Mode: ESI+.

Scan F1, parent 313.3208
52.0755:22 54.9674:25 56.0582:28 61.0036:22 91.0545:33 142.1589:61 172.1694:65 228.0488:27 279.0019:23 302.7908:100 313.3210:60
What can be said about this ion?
Ion formula probably C19H41N2O+. The call may need more than this one scan. Some main peaks are unassigned, so the spectrum may be mixed. Retention 446 s. Collision energy 30.

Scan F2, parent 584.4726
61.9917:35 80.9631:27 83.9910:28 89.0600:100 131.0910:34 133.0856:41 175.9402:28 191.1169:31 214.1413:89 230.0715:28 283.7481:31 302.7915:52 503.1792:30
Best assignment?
Ion formula probably C30H66NO9+. Some main peaks are unassigned, so the spectrum may be mixed. Retention 447 s. Collision energy 30.

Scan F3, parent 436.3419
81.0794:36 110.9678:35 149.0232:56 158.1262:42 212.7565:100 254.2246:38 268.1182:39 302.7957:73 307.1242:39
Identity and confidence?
Ion formula probably C26H46NO4+. This ion alone may not settle the call. Some main peaks are unassigned, so the spectrum may be mixed. Retention 446 s. Collision energy 30.

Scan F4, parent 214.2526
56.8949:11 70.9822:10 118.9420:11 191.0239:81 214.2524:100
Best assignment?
Ion formula probably C14H32N+. The spectrum may be mixed. Retention 445 s. Collision energy 30.

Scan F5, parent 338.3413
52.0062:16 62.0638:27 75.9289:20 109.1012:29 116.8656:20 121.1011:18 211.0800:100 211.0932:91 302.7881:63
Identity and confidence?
The ion is C22H44NO+. A better scan would help confirm this. Some main peaks are unassigned, so the spectrum may be mixed. Retention 447 s. Collision energy 30.

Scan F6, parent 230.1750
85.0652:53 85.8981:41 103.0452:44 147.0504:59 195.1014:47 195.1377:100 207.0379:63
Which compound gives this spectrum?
Ion formula probably C12H24NO3+. Some main peaks are unassigned, so the spectrum may be mixed. The spectrum may be mixed. Retention 447 s. Collision energy 30.

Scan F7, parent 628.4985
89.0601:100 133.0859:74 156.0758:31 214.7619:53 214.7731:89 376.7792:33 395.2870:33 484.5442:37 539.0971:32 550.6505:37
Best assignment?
Ion formula probably C32H70NO10+. Some main peaks are unassigned, so the spectrum may be mixed. Retention 447 s. Collision energy 30.

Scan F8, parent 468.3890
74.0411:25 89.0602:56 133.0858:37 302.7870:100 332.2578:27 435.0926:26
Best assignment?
No formula scored well. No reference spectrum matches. Retention 446 s. Collision energy 30.

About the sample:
Mass spectrometer: Thermo Q Exactive HF-X Orbitrap
Run type: pooled QC
Method: data-dependent MS2, positive mode
Run details: material: Hep3B Cells; chromatography: Reversed phase; Thermo Accucore C30 (150 x 2.1mm,2.6um)
Study: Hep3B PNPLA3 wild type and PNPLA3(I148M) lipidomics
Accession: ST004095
